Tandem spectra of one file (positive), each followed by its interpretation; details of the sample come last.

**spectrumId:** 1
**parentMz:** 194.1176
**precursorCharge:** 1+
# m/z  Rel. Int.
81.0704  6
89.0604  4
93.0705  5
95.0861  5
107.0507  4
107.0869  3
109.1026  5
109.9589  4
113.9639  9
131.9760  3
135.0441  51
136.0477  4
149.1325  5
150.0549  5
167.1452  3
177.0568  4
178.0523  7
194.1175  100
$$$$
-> C11H16NO2+; most likely C11H15NO2 as [M+H]+. No structure assigned. It comes off at 4.2 min.
Possible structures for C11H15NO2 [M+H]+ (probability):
1,3-Benzodioxolylbutanamine, CCC(N)Cc1ccc2c(c1)OCO2 (8%)
CNC(C)Cc1cccc(C(=O)O)c1 (in silico) (3%)
not listed (89%)
Peak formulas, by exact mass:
m/z 81.0704 C6H9+
m/z 93.0705 C7H9+
m/z 95.0861 C7H11+
m/z 135.0441 C8H7O2+
m/z 150.0549 C8H8NO2+
m/z 194.1175 C11H16NO2+ (precursor)

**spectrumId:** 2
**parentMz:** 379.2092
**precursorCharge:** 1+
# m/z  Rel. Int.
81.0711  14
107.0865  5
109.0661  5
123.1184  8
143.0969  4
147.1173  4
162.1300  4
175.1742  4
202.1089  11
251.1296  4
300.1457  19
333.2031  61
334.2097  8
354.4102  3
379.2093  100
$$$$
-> Tentative composition C19H32NaO6+. It comes off at 4.1 min.
Peak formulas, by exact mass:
m/z 107.0865 C8H11+
m/z 147.1173 C11H15+
m/z 333.2031 C18H30NaO4+
m/z 379.2093 C19H32NaO6+ (precursor)

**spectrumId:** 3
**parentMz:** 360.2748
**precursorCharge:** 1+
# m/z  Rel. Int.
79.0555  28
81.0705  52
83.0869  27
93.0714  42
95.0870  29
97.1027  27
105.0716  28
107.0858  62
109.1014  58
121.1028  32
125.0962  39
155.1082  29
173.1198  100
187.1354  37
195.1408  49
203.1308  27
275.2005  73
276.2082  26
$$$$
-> Tentative composition C19H38NO5+. A better scan would help confirm this. It comes off at 4.2 min.
Peak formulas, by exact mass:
m/z 81.0705 C6H9+
m/z 107.0858 C8H11+
m/z 109.1014 C8H13+
m/z 125.0962 C8H13O+
m/z 173.1198 C12H15N+•
m/z 187.1354 C13H17N+•
m/z 275.2005 C18H27O2+
m/z 276.2082 C18H28O2+•

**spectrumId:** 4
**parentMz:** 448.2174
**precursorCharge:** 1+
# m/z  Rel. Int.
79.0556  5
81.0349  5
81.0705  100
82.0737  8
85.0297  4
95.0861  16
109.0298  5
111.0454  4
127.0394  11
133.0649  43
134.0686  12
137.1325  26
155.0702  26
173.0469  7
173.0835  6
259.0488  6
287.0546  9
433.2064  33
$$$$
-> C20H34NO10+; most likely C20H30O10 as [M+NH4]+. No structure assigned. It comes off at 4.2 min.
Peak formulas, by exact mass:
m/z 81.0705 C6H9+
m/z 95.0861 C7H11+
m/z 127.0394 C6H7O3+
m/z 133.0649 C9H9O+
m/z 137.1325 C10H17+
m/z 155.0702 C8H11O3+

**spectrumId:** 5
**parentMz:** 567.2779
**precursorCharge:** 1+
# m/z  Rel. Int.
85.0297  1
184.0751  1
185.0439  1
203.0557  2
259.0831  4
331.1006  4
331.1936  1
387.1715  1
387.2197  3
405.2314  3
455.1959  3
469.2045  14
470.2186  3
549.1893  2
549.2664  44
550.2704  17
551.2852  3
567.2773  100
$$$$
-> C27H44NaO11+; most likely C27H44O11 as [M+Na]+. No structure assigned. It comes off at 4.4 min.
Peak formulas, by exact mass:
m/z 203.0557 C8H11O6+
m/z 331.1006 C12H20NaO9+
m/z 469.2045 C21H34NaO10+
m/z 549.2664 C27H42NaO10+
m/z 567.2773 C27H44NaO11+ (precursor)

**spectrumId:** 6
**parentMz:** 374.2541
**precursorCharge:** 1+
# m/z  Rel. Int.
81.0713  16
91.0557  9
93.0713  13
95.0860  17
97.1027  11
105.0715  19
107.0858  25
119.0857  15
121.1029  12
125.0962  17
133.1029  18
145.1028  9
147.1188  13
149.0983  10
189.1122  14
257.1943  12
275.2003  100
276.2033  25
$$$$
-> Small ions: 125.0962 C8H13O+, 119.0857 C9H11+, 107.0858 C8H11+, 95.0860 C7H11+. Ranked ion formulas (unconfirmed): C19H36NO6+ (38% of fragment height). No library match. It comes off at 4.1 min.

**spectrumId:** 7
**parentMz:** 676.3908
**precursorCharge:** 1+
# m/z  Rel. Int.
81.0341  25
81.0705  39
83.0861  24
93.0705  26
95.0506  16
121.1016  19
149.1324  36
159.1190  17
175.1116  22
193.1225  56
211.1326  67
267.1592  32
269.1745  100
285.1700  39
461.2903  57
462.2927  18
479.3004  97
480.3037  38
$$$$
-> Tentatively the lipid MGDG 24:4;O3 (C33H54O13, [M+NH4]+). It comes off at 4.3 min.
Peak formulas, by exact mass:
m/z 81.0341 C5H5O+
m/z 81.0705 C6H9+
m/z 83.0861 C6H11+
m/z 93.0705 C7H9+
m/z 121.1016 C9H13+
m/z 149.1324 C11H17+
m/z 175.1116 C12H15O+
m/z 193.1225 C12H17O2+
m/z 211.1326 C12H19O3+
m/z 267.1592 C15H23O4+
m/z 269.1745 C15H25O4+
m/z 285.1700 C15H25O5+
m/z 479.3004 C27H43O7+

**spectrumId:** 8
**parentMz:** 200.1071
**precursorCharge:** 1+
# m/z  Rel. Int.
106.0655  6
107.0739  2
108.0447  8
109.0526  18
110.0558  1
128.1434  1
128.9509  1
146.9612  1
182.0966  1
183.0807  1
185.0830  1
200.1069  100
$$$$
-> C13H14NO+; most likely C13H13NO as [M+H]+. No structure assigned. Class: Benzene and substituted derivatives. It comes off at 4.3 min.
Possible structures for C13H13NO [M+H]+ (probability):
p-(p-Toluidino)phenol, Cc1ccc(Nc2ccc(O)cc2)cc1 (16%)
4-(2-methylanilino)phenol, Cc1ccccc1Nc1ccc(O)cc1 (3%)
not listed (81%)
Peak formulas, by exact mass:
m/z 106.0655 C7H8N+
m/z 108.0447 C6H6NO+
m/z 109.0526 C6H7NO+•
m/z 183.0807 C13H11O+
m/z 200.1069 C13H14NO+ (precursor)

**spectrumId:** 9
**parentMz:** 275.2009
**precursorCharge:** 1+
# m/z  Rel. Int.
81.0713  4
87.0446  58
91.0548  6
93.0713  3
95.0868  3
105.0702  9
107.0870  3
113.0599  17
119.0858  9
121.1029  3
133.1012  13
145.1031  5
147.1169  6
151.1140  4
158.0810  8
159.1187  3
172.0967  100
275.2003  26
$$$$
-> Ion formula C18H27O2+; adduct and structure open. This ion alone may not settle the call. It comes off at 4.1 min.

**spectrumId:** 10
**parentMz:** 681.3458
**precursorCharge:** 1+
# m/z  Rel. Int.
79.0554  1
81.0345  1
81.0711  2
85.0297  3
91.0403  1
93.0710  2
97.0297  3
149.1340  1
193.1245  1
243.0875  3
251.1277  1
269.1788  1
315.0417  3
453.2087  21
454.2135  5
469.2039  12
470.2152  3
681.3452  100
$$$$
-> Tentatively the lipid MGDG 24:4;O3 (C33H54O13, [M+Na]+). This ion alone may not settle the call. It comes off at 4.3 min.
Peak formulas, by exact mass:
m/z 79.0554 C6H7+
m/z 81.0345 C5H5O+
m/z 93.0710 C7H9+
m/z 243.0875 C11H15O6+
m/z 251.1277 C14H19O4+
m/z 453.2087 C21H34NaO9+
m/z 469.2039 C21H34NaO10+
m/z 681.3452 C33H54NaO13+ (precursor)

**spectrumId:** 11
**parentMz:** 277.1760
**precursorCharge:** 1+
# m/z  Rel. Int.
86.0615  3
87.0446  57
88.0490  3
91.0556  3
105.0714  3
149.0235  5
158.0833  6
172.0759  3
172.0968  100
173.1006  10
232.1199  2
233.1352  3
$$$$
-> Tentative composition C12H25N2O5+. It comes off at 4.4 min.
Peak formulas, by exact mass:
m/z 87.0446 C4H7O2+
m/z 149.0235 C8H5O3+
m/z 172.0968 C8H14NO3+

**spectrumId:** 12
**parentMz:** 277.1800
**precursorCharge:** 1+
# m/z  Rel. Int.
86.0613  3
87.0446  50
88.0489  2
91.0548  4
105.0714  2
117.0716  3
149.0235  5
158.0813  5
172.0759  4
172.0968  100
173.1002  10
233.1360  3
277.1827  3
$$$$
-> Tentative composition C17H25O3+. A better scan would help confirm this. Some main peaks are unassigned, so the spectrum may be mixed. It comes off at 4.3 min.

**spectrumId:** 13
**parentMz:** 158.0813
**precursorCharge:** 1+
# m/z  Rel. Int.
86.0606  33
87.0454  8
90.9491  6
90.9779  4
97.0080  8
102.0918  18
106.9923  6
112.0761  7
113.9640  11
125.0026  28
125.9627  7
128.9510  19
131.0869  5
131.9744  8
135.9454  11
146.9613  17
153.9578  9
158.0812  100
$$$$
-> Tentative composition C7H12NO3+. This ion alone may not settle the call. It comes off at 4.1 min.

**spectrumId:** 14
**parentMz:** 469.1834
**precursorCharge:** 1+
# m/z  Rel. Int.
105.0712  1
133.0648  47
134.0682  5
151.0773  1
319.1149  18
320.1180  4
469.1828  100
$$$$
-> Tentative composition C24H30NaO8+. It comes off at 4.2 min.
Peak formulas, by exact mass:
m/z 133.0648 C9H9O+
m/z 319.1149 C15H20NaO6+
m/z 469.1828 C24H30NaO8+ (precursor)

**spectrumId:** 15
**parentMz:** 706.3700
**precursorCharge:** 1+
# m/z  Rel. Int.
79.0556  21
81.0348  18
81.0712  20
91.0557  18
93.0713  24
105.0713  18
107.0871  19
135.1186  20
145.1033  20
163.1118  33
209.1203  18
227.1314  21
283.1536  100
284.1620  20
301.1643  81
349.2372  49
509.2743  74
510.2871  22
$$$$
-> No confident formula. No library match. It comes off at 4.1 min.

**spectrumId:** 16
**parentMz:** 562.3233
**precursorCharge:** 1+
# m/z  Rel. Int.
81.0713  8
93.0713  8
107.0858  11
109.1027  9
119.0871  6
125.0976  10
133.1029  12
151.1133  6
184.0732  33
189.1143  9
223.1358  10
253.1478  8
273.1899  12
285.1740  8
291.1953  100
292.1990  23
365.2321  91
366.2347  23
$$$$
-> Small ions: 107.0858 C8H11+. No confident formula. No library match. It comes off at 4.2 min.

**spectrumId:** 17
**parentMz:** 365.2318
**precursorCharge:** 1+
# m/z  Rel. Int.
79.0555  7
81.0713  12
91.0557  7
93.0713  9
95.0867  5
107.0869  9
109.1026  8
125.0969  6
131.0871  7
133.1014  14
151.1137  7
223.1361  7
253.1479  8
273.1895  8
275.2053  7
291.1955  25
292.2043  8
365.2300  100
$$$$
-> Small ions: 133.1014 C10H13+, 125.0969 C8H13O+. No confident formula. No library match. It comes off at 4.2 min.

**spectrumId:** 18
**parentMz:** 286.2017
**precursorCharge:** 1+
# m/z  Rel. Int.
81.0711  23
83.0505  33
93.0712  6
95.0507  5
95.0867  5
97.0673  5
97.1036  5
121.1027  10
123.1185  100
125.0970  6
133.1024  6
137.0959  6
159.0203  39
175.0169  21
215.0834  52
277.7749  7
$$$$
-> C15H28NO4+; most likely C15H24O4 as [M+NH4]+. No structure assigned. Some main peaks are unassigned, so the spectrum may be mixed. It comes off at 4.2 min.

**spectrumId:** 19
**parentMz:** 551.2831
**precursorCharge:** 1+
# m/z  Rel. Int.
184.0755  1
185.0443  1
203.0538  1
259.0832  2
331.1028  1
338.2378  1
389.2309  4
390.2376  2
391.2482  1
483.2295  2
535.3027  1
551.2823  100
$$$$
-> C27H44NaO10+; most likely C27H44O10 as [M+Na]+. No structure assigned. It comes off at 4.4 min.
Possible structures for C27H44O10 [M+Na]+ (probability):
CCC=CCC1C(=O)C=CC1CCCCCCCC(=O)OCC(O)COC1OC(CO)C(O)C(O)C1O (13%)
not listed (87%)
Peak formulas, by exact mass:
m/z 185.0443 C8H9O5+
m/z 203.0538 C6H12NaO6+
m/z 331.1028 C14H19O9+
m/z 389.2309 C21H34NaO5+
m/z 390.2376 C21H35NaO5+•
m/z 391.2482 C23H35O5+
m/z 551.2823 C27H44NaO10+ (precursor)

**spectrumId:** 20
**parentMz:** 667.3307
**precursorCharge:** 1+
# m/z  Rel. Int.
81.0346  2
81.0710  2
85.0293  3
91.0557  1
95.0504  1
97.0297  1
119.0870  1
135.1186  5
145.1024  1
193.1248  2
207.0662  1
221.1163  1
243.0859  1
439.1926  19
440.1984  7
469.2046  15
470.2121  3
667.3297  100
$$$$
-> Ion formula C32H52NaO13+; adduct and structure open. This ion alone may not settle the call. It comes off at 4.1 min.

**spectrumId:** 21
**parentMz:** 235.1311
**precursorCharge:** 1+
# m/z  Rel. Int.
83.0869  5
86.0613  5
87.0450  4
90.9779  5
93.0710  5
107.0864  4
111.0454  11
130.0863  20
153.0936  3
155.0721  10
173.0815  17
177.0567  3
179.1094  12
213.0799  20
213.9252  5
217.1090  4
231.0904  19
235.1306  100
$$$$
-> Ion formula C12H20NaO3+; adduct and structure open. This ion alone may not settle the call. It comes off at 4.1 min.

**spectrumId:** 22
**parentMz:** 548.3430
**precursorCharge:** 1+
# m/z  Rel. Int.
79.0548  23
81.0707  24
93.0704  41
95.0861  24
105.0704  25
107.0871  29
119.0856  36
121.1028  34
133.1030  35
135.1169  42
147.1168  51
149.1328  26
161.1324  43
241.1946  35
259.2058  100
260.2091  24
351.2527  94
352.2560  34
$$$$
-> Tentatively the lipid MGMG 18:3;O (C27H46O10, [M+NH4]+). It comes off at 4.3 min.
Peak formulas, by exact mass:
m/z 79.0548 C6H7+
m/z 81.0707 C6H9+
m/z 93.0704 C7H9+
m/z 95.0861 C7H11+
m/z 105.0704 C8H9+
m/z 119.0856 C9H11+
m/z 135.1169 C10H15+
m/z 147.1168 C11H15+
m/z 149.1328 C11H17+
m/z 161.1324 C12H17+
m/z 241.1946 C18H25+
m/z 259.2058 C18H27O+
m/z 351.2527 C21H35O4+

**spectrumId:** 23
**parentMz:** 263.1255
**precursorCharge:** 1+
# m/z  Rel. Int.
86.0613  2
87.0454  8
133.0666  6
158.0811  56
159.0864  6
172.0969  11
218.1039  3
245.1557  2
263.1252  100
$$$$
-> Ion formula C13H20NaO4+; adduct and structure open. This ion alone may not settle the call. It comes off at 4.3 min.

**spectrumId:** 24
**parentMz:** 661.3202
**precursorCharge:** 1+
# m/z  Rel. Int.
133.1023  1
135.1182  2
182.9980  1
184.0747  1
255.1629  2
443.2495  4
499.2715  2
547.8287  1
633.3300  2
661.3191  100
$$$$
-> Tentative composition C30H54KO13+. This ion alone may not settle the call. It comes off at 4.3 min.

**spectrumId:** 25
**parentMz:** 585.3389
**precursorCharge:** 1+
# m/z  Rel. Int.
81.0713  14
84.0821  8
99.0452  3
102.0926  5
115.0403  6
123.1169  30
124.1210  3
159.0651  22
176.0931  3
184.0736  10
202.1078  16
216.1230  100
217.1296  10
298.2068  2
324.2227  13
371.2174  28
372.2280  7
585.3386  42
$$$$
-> Tentative composition C29H49N2O10+. It comes off at 4.4 min.
Peak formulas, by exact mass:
m/z 123.1169 C9H15+
m/z 159.0651 C7H11O4+
m/z 184.0736 C9H12O4+•
m/z 202.1078 C9H16NO4+
m/z 216.1230 C10H18NO4+
m/z 371.2174 C18H31N2O6+
m/z 585.3386 C29H49N2O10+ (precursor)

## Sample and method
Species: Zea mays
Acquired on: Q-Exactive
Sample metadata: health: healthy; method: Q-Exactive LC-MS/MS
Study: 3D-Maize I
Tags: Maize, Metabolomics, LC-MS/MS
Repository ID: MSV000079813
